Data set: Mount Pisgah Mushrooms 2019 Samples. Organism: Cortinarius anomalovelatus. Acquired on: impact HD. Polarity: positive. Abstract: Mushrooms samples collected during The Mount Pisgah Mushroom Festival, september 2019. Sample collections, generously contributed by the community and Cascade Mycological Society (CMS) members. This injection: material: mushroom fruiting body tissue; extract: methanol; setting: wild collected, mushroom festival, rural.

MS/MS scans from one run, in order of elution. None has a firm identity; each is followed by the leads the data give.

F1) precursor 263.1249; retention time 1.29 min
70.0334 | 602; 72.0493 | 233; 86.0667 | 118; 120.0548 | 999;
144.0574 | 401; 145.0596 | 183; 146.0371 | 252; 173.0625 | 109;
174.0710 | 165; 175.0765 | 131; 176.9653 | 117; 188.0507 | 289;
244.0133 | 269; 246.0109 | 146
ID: By mass alone: 120.0548 C6H6N3+.

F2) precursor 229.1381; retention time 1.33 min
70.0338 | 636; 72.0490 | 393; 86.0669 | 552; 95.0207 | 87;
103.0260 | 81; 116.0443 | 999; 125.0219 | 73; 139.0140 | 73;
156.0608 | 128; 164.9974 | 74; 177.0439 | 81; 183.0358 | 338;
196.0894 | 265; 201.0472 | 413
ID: Not annotated.

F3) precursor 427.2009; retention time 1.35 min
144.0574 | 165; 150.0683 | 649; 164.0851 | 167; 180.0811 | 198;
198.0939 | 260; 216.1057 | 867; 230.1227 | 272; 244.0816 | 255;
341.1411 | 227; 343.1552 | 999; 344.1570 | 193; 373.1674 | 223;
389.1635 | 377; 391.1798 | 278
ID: Precursor loses 2 H2O to 391.1798, 3 H2O to 373.1674.

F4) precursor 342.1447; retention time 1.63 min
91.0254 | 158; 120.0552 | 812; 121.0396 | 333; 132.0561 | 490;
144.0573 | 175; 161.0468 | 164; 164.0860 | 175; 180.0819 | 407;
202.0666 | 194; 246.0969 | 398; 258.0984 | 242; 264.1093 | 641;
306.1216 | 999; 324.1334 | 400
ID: Reads as calcium adduct ion (CaC12H27N2O5Na+). Confidence 0.51.

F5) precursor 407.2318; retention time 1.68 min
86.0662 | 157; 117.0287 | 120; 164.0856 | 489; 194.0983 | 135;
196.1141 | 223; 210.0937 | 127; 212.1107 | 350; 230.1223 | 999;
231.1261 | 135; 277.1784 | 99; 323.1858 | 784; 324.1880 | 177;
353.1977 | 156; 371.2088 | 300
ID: Precursor loses 2 H2O to 371.2088, 3 H2O to 353.1977.

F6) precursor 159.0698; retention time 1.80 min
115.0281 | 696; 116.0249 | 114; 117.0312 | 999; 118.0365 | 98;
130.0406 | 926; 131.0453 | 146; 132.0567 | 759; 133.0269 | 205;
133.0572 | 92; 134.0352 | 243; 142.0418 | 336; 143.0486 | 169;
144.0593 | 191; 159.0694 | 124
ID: Precursor loses NH3 to 142.0418.

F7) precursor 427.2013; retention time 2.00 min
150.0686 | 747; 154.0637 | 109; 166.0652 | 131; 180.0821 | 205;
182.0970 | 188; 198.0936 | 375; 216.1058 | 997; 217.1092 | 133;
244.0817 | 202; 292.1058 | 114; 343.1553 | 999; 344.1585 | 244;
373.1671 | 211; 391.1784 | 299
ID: Precursor loses 2 H2O to 391.1784, 3 H2O to 373.1671.

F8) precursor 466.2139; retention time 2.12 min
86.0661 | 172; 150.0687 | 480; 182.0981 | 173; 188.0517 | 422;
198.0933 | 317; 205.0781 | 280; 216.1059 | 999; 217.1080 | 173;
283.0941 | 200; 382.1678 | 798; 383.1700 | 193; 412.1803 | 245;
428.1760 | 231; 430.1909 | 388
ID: Precursor loses 2 H2O to 430.1909, 3 H2O to 412.1803.

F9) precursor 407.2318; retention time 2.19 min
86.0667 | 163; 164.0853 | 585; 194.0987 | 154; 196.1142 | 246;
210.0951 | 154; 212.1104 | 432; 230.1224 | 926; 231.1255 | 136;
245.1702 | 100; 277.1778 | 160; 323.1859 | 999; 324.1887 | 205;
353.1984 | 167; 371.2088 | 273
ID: Precursor loses 2 H2O to 371.2088, 3 H2O to 353.1984.

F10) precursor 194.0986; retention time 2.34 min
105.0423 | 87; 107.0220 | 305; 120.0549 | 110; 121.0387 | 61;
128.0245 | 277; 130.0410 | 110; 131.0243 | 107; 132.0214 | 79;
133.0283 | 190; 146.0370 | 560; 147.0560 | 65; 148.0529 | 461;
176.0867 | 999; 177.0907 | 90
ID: Precursor loses H2O to 176.0867.

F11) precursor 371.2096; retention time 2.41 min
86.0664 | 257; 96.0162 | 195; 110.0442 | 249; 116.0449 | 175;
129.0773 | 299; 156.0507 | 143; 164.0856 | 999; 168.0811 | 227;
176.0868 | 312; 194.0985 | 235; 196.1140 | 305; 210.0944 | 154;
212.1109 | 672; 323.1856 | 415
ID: Unknown.

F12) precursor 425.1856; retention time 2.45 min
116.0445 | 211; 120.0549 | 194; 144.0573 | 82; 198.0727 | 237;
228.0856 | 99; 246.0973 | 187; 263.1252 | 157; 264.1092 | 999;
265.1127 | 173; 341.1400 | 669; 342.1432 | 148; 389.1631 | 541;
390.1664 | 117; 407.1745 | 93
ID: Precursor loses 2 H2O to 389.1631. By mass alone: 120.0549 C6H6N3+.

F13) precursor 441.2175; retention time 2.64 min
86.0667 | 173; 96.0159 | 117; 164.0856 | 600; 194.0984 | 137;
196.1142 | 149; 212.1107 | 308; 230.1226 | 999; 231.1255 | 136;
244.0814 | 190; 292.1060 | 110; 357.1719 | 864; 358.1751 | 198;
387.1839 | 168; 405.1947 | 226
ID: Precursor loses 2 H2O to 405.1947, 3 H2O to 387.1839.

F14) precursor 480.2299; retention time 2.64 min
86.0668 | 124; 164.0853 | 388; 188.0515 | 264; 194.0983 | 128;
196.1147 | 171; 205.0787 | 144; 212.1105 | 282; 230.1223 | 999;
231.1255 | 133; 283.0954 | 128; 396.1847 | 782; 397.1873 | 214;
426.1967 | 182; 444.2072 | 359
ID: Precursor loses 2 H2O to 444.2072, 3 H2O to 426.1967.

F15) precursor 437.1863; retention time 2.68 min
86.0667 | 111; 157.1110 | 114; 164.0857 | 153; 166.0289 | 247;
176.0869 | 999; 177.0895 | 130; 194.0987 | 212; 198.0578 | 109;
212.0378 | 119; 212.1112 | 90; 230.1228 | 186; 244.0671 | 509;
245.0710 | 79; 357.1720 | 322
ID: Ranked ion formulas (unconfirmed): C20H29N4O5S+, score 0.10.

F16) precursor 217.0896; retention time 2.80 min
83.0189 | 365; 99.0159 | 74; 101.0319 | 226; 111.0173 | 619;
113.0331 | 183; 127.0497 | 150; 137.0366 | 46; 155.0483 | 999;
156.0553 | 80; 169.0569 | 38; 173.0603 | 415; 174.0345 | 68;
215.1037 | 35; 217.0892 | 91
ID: No confident match or formula.

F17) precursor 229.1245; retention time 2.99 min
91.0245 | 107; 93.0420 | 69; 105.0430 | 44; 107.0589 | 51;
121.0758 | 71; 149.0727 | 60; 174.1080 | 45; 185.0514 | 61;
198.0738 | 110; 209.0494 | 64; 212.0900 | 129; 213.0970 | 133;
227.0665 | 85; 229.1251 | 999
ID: Unassigned.

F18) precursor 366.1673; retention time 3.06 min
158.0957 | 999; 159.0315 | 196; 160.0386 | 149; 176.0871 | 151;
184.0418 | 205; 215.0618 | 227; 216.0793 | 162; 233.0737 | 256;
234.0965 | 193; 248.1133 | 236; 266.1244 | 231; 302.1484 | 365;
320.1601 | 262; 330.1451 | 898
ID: Precursor loses 2 H2O to 330.1451, CH2O2 to 320.1601. By mass alone: 158.0957 C11H12N+.

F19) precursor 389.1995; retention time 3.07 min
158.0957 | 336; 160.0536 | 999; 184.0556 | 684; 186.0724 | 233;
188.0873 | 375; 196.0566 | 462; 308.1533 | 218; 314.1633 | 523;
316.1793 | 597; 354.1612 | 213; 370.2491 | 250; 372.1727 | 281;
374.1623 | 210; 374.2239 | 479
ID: Precursor loses NH3 to 372.1727, H2O + NH3 to 354.1612. By mass alone: 158.0957 C11H12N+.

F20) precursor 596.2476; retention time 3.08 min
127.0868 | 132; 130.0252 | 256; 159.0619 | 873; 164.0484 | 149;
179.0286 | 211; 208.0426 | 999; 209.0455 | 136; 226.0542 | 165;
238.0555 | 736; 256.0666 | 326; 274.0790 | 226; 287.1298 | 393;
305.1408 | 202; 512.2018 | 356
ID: By mass alone: 127.0868 C6H11N2O+.

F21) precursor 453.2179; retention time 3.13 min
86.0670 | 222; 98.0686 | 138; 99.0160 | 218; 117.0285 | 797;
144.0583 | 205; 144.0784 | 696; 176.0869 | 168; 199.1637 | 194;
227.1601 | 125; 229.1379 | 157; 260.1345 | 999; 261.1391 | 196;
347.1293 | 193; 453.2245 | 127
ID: Unassigned.

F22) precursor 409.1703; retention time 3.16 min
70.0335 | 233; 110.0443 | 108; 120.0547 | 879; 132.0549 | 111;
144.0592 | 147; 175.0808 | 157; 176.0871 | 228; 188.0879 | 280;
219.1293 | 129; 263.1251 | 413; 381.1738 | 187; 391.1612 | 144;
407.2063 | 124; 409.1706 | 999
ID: Precursor loses CO to 381.1738. By mass alone: 132.0549 C7H6N3+.

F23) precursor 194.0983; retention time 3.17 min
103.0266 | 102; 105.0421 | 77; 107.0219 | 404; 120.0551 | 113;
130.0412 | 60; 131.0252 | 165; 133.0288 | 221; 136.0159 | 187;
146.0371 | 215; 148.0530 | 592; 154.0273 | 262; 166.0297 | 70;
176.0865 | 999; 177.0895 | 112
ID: Precursor loses H2O to 176.0865.

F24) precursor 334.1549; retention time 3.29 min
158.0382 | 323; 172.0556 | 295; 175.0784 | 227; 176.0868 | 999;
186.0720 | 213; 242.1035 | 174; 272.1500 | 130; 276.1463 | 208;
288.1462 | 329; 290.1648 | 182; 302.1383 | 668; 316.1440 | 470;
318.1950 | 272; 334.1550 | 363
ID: Likely Pefloxacin, CCn1cc(C(=O)O)c(=O)c2cc(F)c(N3CCN(C)CC3)cc21 or a close isomer (C17H20FN3O3, [M+H]+). This scan alone may not settle the call. Confidence 0.71.
Assigned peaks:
  158.0382 C7H7FO3+•
  172.0556 C11H7FN+ loss of C6H14N2O3
  175.0784 C11H10FN+•
  176.0868 C11H11FN+ loss of C6H10N2O3
  186.0720 C12H9FN+ loss of C5H12N2O3
  276.1463 C15H20N2O3+•
  288.1462 C16H20N2O3+•
  290.1648 C16H21FN3O+ loss of CO2
  316.1440 C17H19FN3O2+ loss of H2O
  334.1550 C17H21FN3O3+ precursor
Possible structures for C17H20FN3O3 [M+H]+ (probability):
  44% Pefloxacin, CCn1cc(C(=O)O)c(=O)c2cc(F)c(N3CCN(C)CC3)cc21
  56% other

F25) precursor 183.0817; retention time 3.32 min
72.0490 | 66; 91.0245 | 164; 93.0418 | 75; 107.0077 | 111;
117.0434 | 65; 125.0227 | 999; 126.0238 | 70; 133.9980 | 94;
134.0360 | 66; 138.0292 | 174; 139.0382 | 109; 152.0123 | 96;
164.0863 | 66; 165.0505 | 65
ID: No annotation.

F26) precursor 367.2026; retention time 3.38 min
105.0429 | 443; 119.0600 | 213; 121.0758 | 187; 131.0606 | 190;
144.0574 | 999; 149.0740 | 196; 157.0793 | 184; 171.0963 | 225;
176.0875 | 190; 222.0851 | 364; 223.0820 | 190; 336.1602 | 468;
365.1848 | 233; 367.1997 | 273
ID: Likely formula C22H26N2O3 ([M+H]+, ion C22H27N2O3+).

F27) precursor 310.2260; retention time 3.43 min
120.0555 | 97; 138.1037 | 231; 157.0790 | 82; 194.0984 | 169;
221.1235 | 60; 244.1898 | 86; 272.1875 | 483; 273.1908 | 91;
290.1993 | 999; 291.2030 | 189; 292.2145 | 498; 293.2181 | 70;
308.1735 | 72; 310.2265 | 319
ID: Precursor loses H2O to 292.2145. By mass alone: 120.0555 C6H6N3+.

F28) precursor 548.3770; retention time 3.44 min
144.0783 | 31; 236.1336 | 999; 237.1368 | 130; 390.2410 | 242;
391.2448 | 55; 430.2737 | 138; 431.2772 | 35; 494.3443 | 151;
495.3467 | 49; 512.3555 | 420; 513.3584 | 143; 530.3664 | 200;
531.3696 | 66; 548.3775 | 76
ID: Precursor loses H2O to 530.3664, 2 H2O to 512.3555, 3 H2O to 494.3443.

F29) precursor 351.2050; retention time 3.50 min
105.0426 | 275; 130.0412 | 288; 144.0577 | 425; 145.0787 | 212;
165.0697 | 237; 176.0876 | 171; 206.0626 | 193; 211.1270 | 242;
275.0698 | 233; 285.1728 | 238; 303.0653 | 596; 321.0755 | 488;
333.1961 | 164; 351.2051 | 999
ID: Not annotated.
